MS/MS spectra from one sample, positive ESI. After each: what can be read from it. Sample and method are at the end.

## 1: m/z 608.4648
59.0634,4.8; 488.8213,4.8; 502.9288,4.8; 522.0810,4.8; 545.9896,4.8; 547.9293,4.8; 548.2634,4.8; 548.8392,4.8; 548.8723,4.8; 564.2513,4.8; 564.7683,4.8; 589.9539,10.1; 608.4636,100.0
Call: Ion formula probably C32H67NO7P+. A better scan would help confirm this. It comes off at 7.2 min.

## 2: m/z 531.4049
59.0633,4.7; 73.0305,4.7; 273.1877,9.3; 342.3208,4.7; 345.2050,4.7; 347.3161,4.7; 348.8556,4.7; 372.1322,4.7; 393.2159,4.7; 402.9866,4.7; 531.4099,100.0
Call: Ion formula probably C30H59O5S+. A better scan would help confirm this. It comes off at 7.3 min.

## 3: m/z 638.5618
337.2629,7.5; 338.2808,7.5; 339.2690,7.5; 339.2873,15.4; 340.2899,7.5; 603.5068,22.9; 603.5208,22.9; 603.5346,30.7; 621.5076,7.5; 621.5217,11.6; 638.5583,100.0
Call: Ion formula probably C39H74NO5+. What was isolated is the M+2 isotope of that ion. It comes off at 12.6 min.

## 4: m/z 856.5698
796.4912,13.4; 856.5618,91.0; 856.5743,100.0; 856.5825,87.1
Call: Probably Hex2Cer 32:1;O2, C44H83NO13, as [M+Na]+. Another ion of the same compound would help confirm this. (p = 0.73). It comes off at 7.5 min.

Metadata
Sample origin: Homo sapiens
Preparation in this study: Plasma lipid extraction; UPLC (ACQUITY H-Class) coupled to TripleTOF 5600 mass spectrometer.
Clinical group: cervical cancer
Material: plasma
Dataset: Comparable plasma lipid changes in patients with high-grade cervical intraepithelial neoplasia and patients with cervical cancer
Tags: Cervical cancer, Lipid metabolism
